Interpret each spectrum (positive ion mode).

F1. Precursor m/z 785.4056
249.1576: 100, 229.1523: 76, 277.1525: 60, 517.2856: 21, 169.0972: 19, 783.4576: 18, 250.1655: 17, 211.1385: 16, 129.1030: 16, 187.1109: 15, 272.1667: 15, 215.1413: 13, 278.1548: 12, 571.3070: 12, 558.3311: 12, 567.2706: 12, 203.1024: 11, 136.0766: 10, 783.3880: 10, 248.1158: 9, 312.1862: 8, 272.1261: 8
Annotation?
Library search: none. No formula scored well. Fragments with one fitting formula: 136.0766 C8H10NO+. Eluted at 237 s.

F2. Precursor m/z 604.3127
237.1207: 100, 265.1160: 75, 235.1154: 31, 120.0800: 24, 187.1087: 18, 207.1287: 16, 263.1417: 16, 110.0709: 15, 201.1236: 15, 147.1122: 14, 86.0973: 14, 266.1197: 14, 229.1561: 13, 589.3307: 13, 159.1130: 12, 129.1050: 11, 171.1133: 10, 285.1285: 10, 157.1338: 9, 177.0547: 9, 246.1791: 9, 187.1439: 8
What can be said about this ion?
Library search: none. No formula scored well. Fragments with one fitting formula: 157.1338 C8H17N2O+, 147.1122 C6H15N2O2+, 110.0709 C5H8N3+, 86.0973 C5H12N+. Eluted at 235 s.

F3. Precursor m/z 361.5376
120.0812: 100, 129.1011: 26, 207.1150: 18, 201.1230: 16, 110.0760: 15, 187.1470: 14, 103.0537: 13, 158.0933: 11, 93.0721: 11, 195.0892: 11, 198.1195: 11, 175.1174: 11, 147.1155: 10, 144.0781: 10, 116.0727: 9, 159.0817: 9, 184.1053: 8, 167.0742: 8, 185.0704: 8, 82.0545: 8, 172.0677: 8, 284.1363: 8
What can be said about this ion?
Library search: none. No formula scored well. Fragments with one fitting formula: 103.0537 C8H7+. Eluted at 236 s.

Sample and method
Species: Mus musculus
MS platform: maXis
Study design: Antibiotic-treated mice were gavaged with individual bile acids (glycocholic, taurocholic, tyrosocholic, or a phenylalanocholic/leucocholic/tyrosocholic mix) or vehicle. Tissues and blood from many body sites were profiled by LC-MS to map bile acid distribution.
Sample metadata: material: caecum; method: C18 reverse phase, ESI positive, maXis Impact HD; extract: methanol-water (7:3); health: healthy; treatment: gavage of Glycocholic acid; background: antibiotic treated (ampicillin, vancomycin, neomycin, metronidazole)
Data set: Antibiotic Mice All Tissue
